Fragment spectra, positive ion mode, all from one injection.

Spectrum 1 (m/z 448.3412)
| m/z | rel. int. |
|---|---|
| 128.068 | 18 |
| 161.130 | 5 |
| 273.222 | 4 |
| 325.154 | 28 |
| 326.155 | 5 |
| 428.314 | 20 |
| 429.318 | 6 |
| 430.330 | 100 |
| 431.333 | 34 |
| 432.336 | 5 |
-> Composition C27H46NO4+; not identified further. Retention 4.2 min.

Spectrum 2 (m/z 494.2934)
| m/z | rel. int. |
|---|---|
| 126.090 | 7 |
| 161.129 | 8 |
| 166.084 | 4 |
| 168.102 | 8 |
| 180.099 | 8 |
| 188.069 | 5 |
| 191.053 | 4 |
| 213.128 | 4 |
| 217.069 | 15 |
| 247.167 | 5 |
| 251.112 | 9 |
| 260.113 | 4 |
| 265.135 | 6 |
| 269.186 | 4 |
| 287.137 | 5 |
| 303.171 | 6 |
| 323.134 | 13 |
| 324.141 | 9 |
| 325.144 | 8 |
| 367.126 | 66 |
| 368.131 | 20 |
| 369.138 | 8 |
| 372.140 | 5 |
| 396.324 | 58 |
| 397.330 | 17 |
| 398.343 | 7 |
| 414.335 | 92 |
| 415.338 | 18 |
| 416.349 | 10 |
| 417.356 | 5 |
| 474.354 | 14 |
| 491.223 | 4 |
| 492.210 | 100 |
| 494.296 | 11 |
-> Neutral losses: SO3 to 414.335. Tentative composition C27H44NO5S+. This scan alone may not settle the call. Much of the strong signal is not assigned to this ion. Retention 4.2 min.

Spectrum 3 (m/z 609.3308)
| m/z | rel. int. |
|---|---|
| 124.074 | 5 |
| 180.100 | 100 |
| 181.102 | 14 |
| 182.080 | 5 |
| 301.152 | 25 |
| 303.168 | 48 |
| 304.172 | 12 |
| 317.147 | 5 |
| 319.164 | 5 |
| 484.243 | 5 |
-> Likely formula C33H44N4O7 ([M+H]+, ion C33H45N4O7+). Estimated probability 0.84. Retention 4.4 min.
Possible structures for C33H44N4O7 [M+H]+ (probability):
- CCC1=C(C)C(Cc2[nH]c(Cc3[nH]c(CC4NC(=O)C(C)=C4CCO)c(C)c3CCC(=O)O)c(CCC(=O)O)c2C)NC1=O 0.30
- CC=C1C(=O)NC(Cc2[nH]c(Cc3[nH]c(=CC4NC(=O)C(C)C4CC)c(=CO)c3CCC(=O)O)c(CCC(=O)O)c2C)C1C 0.04
- CCC1C(=O)NC(Cc2[nH]c(Cc3[nH]c(C=C4NC(=O)C(C)C4CC)c(C)c3CCC(=O)O)c(CCC(=O)O)c2C)C1=CO 0.04
- not listed 0.62

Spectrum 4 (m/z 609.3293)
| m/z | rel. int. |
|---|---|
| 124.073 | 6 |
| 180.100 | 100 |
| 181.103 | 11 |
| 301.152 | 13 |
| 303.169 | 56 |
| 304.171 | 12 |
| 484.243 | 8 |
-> Likely formula C33H44N4O7 ([M+H]+, ion C33H45N4O7+). Estimated probability 0.87. Retention 4.4 min.
Possible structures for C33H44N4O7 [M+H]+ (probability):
- CCC1=C(C)C(Cc2[nH]c(Cc3[nH]c(CC4NC(=O)C(C)=C4CCO)c(C)c3CCC(=O)O)c(CCC(=O)O)c2C)NC1=O 0.30
- CC=C1C(=O)NC(Cc2[nH]c(Cc3[nH]c(=CC4NC(=O)C(C)C4CC)c(=CO)c3CCC(=O)O)c(CCC(=O)O)c2C)C1C 0.04
- CCC1C(=O)NC(Cc2[nH]c(Cc3[nH]c(C=C4NC(=O)C(C)C4CC)c(C)c3CCC(=O)O)c(CCC(=O)O)c2C)C1=CO 0.04
- not listed 0.62

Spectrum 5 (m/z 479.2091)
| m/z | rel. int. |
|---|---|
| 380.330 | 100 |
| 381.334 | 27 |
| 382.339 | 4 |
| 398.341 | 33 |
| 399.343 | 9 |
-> Composition C28H32ClN2O3+; not identified further. This scan alone may not settle the call. Much of the strong signal is not assigned to this ion. Retention 4.4 min.

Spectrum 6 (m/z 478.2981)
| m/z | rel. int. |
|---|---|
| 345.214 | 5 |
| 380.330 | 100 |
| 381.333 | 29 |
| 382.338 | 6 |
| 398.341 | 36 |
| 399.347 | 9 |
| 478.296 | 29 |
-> Neutral losses: SO3 to 398.341. Tentative composition C27H44NO4S+. Estimated probability 0.63. Retention 4.5 min.

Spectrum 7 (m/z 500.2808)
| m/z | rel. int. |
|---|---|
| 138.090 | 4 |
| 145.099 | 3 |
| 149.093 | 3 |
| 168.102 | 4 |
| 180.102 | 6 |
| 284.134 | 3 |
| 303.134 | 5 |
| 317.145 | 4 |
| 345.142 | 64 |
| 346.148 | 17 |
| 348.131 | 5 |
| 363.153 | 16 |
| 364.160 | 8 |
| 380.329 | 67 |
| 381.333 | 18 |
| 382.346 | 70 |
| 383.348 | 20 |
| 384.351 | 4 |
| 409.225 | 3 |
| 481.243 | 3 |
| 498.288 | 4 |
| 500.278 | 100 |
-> Tentative composition C27H43NNaO4S+. This scan alone may not settle the call. Retention 4.5 min.

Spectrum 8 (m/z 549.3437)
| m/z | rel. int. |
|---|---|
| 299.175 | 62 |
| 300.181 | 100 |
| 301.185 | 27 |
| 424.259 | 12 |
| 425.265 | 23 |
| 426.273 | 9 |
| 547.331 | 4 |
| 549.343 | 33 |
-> Likely formula C32H44N4O4 ([M+H]+, ion C32H45N4O4+). This scan alone may not settle the call. Estimated probability 0.85. Retention 4.6 min.

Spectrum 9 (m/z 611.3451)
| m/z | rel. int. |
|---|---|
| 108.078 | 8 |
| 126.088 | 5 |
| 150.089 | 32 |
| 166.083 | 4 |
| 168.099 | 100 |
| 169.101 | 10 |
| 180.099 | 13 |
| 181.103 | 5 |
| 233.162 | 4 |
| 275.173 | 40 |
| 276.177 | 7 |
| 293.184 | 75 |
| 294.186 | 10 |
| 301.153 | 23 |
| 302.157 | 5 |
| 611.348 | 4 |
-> Tentative composition C33H47N4O7+. Estimated probability 0.85. Retention 4.8 min.

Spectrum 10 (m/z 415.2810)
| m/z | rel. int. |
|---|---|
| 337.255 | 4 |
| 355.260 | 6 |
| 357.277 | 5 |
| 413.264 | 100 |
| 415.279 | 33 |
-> Composition C24H40NaO4+; not identified further. Retention 5.9 min.

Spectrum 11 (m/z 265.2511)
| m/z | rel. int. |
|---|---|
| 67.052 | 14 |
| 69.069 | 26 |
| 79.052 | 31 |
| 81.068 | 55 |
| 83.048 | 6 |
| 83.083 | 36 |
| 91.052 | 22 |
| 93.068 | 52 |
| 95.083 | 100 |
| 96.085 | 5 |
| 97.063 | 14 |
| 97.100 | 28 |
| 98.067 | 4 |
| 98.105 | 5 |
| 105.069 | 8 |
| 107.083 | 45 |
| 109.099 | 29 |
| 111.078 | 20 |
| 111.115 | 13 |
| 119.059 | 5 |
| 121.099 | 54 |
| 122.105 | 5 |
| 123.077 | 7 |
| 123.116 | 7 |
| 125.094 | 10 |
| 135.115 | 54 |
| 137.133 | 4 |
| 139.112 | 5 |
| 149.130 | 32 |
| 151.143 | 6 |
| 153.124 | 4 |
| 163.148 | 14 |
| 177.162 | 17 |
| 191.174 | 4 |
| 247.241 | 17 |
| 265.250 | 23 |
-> Composition C18H33O+; not identified further. Likely class: Fatty Acyls. Estimated probability 1.00. Retention 7.0 min.

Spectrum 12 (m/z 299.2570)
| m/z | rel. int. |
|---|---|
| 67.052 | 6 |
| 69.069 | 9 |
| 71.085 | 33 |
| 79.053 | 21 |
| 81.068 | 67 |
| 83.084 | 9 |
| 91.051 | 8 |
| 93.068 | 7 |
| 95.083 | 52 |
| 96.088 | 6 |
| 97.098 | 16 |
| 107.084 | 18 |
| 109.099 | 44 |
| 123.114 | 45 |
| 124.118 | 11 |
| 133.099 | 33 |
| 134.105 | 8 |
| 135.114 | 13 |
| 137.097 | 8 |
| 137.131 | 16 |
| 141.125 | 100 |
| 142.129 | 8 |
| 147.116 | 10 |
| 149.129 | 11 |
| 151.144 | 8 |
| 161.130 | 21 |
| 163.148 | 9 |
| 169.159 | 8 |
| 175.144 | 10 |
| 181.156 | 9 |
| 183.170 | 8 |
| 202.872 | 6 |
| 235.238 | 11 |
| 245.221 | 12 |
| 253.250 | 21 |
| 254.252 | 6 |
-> Neutral losses: CH2O2 to 253.250, CH2O2 + H2O to 235.238. Tentatively 10-Oxooctadecanoic acid, CCCCCCCCC(=O)CCCCCCCCC(=O)O (C18H34O3, [M+H]+). Estimated probability 0.65. Retention 7.2 min.
Possible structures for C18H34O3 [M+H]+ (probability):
- 10-Oxooctadecanoic acid, CCCCCCCCC(=O)CCCCCCCCC(=O)O 0.65
- not listed 0.35

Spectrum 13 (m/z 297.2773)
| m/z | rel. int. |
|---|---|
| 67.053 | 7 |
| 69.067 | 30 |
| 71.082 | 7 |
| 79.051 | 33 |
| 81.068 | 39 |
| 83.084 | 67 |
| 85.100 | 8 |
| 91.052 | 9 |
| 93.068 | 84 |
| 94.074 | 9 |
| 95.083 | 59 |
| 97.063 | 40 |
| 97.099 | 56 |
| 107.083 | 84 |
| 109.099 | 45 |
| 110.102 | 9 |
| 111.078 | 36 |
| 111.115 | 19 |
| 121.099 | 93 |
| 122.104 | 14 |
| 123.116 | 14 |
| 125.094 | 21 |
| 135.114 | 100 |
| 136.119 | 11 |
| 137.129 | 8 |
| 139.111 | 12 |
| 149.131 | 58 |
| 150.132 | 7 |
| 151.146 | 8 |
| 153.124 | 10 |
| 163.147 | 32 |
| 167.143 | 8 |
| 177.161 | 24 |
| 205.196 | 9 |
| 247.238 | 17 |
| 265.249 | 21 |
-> Neutral losses: CH4O to 265.249. Composition C19H37O2+; not identified further. Likely class: Fatty Acyls. Estimated probability 1.00. Retention 8.0 min.

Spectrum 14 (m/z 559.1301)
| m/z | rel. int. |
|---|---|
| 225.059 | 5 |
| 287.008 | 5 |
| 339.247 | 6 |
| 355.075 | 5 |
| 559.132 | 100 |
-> Reads as siloxane background ion. This scan alone may not settle the call. Estimated probability 0.93. Retention 8.3 min.

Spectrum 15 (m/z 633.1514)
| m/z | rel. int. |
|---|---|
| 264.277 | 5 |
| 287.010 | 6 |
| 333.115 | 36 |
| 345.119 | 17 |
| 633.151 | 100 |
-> Reads as siloxane background ion. This scan alone may not settle the call. Estimated probability 0.92. Retention 8.8 min.

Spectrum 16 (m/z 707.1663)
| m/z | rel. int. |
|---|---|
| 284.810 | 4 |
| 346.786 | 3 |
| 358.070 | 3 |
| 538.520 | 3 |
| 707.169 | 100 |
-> Reads as siloxane background ion. This scan alone may not settle the call. Estimated probability 0.93. Retention 9.3 min.

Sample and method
Species: Homo sapiens
Acquired on: maXis
Preparation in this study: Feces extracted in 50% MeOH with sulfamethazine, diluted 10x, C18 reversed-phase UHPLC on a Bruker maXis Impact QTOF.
Sample metadata: clinical group: HIV infection with opioid and methamphetamine addiction; extract: 50% methanol; treatment: no buffer; material: feces; method: C18 RP-UHPLC, Bruker maXis Impact
Dataset: SEED - HNRC MIBI HIV fecal samples 04042019
